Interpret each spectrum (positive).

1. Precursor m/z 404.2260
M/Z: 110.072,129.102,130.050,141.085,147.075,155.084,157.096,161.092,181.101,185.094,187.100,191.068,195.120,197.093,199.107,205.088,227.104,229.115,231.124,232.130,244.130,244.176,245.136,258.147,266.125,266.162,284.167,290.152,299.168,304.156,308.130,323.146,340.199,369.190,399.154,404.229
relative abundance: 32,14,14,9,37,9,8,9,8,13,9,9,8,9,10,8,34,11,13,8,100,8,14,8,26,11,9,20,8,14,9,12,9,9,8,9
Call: Low-mass fragments fit 155.084 C12H11+, 147.075 C5H11N2O3+, 130.050 C5H8NO3+, 129.102 C6H13N2O+. Formula: undetermined. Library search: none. Retention 2.0 min.

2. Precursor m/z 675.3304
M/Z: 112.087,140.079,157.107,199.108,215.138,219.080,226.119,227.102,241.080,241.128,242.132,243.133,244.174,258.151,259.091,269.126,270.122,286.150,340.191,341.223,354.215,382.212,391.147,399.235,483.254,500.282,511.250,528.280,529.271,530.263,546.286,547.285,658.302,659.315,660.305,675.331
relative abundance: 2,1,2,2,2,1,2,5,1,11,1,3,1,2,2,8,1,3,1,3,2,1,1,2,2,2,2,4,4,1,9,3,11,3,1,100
annotation: C5H10N3+,-,C6H13N4O+,C9H15N2O3+,C10H19N2O3+,C16H11O+,-,C10H15N2O4+,C10H13N2O5+,C10H17N4O3+,-,-,-,-,C10H15N2O6+,C14H15N5O+•,C15H16N3O2+,C11H20N5O4+,C10H26N7O6+,C10H29N8O5+,C21H28N3O2+,-,-,C21H35O7+,-,-,-,-,C21H37N8O8+,C19H40N5O12+,C22H40N7O9+,-,C27H44N7O12+ (loss of NH3),-,-,C27H47N8O12+ precursor
Call: Likely formula C27H46N8O12 ([M+H]+, ion C27H47N8O12+). Class: Polypeptides. Retention 2.1 min.
Chance of each structure for C27H46N8O12 [M+H]+: CC(C)CC(NC(=O)C(CCC(=O)O)NC(=O)C(N)CCCN=C(N)N)C(=O)NC(CCC(=O)O)C(=O)NC(CCC(=O)O)C(=O)O (0.16); CCC(C)C(NC(=O)C(CCC(=O)O)NC(=O)C(N)CCCNC(=N)N)C(=O)NC(CCC(=O)O)C(=O)NC(CCC(=O)O)C(=O)O (in silico) (0.05); not listed (0.79)

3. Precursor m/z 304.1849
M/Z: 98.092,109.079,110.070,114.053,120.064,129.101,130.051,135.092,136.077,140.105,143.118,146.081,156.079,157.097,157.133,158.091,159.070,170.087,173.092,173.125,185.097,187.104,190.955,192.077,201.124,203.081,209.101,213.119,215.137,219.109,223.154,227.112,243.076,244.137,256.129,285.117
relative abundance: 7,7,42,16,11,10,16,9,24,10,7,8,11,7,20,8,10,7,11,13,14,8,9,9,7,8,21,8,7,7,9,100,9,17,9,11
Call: Tentative composition C13H26N3O5+. A better scan would help confirm this. Retention 1.9 min.

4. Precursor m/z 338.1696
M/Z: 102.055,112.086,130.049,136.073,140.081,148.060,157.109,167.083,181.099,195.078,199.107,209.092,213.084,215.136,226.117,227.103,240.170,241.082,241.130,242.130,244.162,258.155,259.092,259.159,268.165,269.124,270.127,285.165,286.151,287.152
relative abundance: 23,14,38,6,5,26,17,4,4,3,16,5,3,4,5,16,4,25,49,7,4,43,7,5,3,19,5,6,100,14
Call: Low-mass fragments fit 140.081 C6H10N3O+, 130.049 C5H8NO3+, 112.086 C5H10N3+, 102.055 C4H8NO2+. Formula: undetermined. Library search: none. Retention 2.1 min.

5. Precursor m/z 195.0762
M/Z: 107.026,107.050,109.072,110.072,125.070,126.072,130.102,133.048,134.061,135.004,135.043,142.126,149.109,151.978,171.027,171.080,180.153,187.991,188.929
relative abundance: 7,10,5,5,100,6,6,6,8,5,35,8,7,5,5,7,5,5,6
annotation: -,-,-,-,C6H9N2O+ (loss of C3H2O2),-,-,-,-,-,C8H7O2+ (loss of CH4N2O),-,-,-,-,-,-,-,-
Call: Likely formula C9H10N2O3 ([M+H]+, ion C9H11N2O3+). Retention 1.9 min.
Chance of each structure for C9H10N2O3 [M+H]+: N-carbamoyl-phenylglycine, NC(=O)NC(C(=O)O)c1ccccc1 (0.08); CN(Cc1cccc(C(=O)O)c1)N=O (in silico) (0.07); CN(Cc1ccccc1C(=O)O)N=O (in silico) (0.05); not listed (0.80)

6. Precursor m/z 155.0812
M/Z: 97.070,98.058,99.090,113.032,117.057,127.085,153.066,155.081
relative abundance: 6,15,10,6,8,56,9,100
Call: Ion formula C7H11N2O2+; adduct and structure open. A better scan would help confirm this. Retention 2.1 min.

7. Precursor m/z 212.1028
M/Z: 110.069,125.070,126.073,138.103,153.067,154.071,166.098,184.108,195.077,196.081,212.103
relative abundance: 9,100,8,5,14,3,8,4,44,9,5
annotation: -,C6H9N2O+ (loss of C3H5NO2),-,-,-,-,-,C8H14N3O2+ (loss of CO),-,-,C9H14N3O3+ precursor
Call: Likely formula C9H13N3O3 ([M+H]+, ion C9H14N3O3+). Class: Carboxylic acids and derivatives. A better scan would help confirm this. Retention 1.9 min.

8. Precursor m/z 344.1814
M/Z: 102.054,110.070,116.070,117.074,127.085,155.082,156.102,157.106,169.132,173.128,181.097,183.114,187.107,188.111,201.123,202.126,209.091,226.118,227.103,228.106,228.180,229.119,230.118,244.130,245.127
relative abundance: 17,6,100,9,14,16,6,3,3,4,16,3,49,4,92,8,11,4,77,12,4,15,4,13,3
annotation: C4H8NO2+,-,C5H10NO2+,-,C6H11N2O+,-,C8H14NO2+,-,-,-,C9H13N2O2+,-,C8H15N2O3+,-,-,-,C10H13N2O3+,C10H16N3O3+,C10H15N2O4+,-,-,-,-,-,-
Call: Tentative composition C15H26N3O6+. Retention 2.1 min.

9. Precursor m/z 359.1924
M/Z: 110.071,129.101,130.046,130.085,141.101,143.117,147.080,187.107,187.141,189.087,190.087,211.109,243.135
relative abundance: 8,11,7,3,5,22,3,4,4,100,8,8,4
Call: Low-mass fragments fit 143.117 C7H15N2O+, 110.071 C5H8N3+. Formula: undetermined. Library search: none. Retention 2.2 min.

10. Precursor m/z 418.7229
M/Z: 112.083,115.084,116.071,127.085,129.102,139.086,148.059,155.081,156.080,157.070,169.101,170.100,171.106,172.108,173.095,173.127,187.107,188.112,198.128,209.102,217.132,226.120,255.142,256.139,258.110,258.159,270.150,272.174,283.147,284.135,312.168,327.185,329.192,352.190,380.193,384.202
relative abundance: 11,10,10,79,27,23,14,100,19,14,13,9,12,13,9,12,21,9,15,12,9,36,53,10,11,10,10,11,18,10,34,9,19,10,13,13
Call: Low-mass fragments fit 169.101 C13H13+, 156.080 C11H10N+, 155.081 C7H11N2O2+, 139.086 C7H11N2O+, 129.102 C6H13N2O+. Formula: undetermined. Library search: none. Retention 2.0 min.

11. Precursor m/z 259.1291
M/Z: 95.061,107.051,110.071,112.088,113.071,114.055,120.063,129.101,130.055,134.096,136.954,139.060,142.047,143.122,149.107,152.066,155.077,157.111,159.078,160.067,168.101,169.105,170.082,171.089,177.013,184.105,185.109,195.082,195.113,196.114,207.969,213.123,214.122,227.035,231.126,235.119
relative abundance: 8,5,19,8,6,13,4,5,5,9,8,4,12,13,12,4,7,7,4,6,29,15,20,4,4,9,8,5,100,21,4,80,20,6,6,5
annotation: C5H7N2+,-,-,-,C5H9N2O+,C5H8NO2+,-,C6H13N2O+,-,C9H12N+,-,C4H11O5+,-,-,C9H13N2+,-,-,-,-,-,C9H14NO2+ (loss of C2H5NO3),-,-,-,-,-,-,-,C10H15N2O2+ (loss of CH2O2 + H2O),-,-,C10H17N2O3+ (loss of CH2O2),-,-,-,-
Call: Tentative composition C11H19N2O5+. Retention 2.1 min.

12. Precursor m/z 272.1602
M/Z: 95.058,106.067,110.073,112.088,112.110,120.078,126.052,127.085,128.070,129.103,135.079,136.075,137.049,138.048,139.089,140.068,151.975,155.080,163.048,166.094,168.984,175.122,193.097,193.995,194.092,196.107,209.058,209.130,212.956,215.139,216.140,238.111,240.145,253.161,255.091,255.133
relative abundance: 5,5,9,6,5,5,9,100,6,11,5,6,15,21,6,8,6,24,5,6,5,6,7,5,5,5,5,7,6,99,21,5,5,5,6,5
annotation: -,-,-,-,-,-,-,C6H11N2O+,C6H10NO2+,-,-,C8H10NO+,-,-,-,-,-,C7H11N2O2+,-,-,-,C11H15N2+ (loss of CH7NO4),C10H13N2O2+ (loss of C2H9NO2),-,C9H12N3O2+ (loss of C3H10O2),C9H14N3O2+ (loss of C3H8O2),-,-,-,C10H19N2O3+ (loss of C2H3NO),-,-,-,-,-,C12H19N2O4+ (loss of NH3)
Call: Likely formula C12H21N3O4 ([M+H]+, ion C12H22N3O4+). A better scan would help confirm this. Retention 1.9 min.
Chance of each structure for C12H21N3O4 [M+H]+: Gly-Pro-Val, CC(C)C(NC(=O)C1CCCN1C(=O)CN)C(=O)O (0.16); not listed (0.84)

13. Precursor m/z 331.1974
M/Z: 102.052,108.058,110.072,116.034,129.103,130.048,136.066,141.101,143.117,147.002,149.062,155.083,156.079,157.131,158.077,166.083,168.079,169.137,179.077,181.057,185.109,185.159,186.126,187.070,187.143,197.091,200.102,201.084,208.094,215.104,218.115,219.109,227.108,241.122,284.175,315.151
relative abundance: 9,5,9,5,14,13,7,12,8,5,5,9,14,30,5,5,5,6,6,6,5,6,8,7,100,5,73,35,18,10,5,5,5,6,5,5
annotation: -,-,-,C4H6NO3+,-,-,-,-,C7H15N2O+,-,-,-,-,-,-,-,-,-,C4H11N4O4+,-,-,-,C13H16N+,C7H11N2O4+,C9H19N2O2+,C9H13N2O3+,C8H14N3O3+,-,-,C12H13N3O+•,-,-,-,-,-,-
Call: Tentative composition C14H27N4O5+. This spectrum alone may not be enough to confirm it. Retention 2.2 min.
Chance of each structure for C14H26N4O5 [M+H]+: Asn-Val-Val, CC(C)C(NC(=O)C(NC(=O)C(N)CC(N)=O)C(C)C)C(=O)O (0.15); not listed (0.85)

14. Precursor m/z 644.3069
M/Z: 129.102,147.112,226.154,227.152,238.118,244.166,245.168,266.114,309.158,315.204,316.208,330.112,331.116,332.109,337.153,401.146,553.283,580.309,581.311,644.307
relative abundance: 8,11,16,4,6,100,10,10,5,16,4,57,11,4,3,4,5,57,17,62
annotation: C6H13N2O+,C6H15N2O2+,C11H20N3O2+,C15H19N2+,C11H16N3O3+,-,-,C13H12N7+,-,-,-,-,-,-,-,-,C26H41N4O9+ (loss of CH5N3S),-,-,C27H46N7O9S+ precursor
Call: Tentative composition C27H46N7O9S+. Retention 2.2 min.

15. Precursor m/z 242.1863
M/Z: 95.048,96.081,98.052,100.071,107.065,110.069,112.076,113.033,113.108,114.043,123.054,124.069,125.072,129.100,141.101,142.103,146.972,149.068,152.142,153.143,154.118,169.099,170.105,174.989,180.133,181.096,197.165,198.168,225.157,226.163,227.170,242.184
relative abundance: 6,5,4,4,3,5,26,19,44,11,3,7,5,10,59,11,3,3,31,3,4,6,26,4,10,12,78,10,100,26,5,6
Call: Neutral losses: CH3NO to 197.165. Low-mass fragments fit 152.142 C10H18N+, 141.101 C7H13N2O+, 112.076 C6H10NO+, 96.081 C6H10N+. Formula: undetermined. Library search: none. Retention 2.4 min.

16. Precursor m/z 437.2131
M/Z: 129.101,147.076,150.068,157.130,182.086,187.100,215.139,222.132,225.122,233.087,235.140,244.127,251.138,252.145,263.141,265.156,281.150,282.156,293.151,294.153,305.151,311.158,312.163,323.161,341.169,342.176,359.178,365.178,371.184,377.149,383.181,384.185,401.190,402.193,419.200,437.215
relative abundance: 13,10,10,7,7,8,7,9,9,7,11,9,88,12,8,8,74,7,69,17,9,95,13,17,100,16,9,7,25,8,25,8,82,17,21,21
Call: Neutral losses: 2 H2O to 401.190, 3 H2O to 383.181. Low-mass fragments fit 147.076 C5H11N2O3+. Formula: undetermined. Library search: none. Retention 2.0 min.

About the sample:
MS platform: maXis
Time: day 11
Run type: medium control
Medium: BHI broth, anaerobic
Extract: methanol-water (4:1)
Project: C.acnes and S.aureus BHI coculture
MassIVE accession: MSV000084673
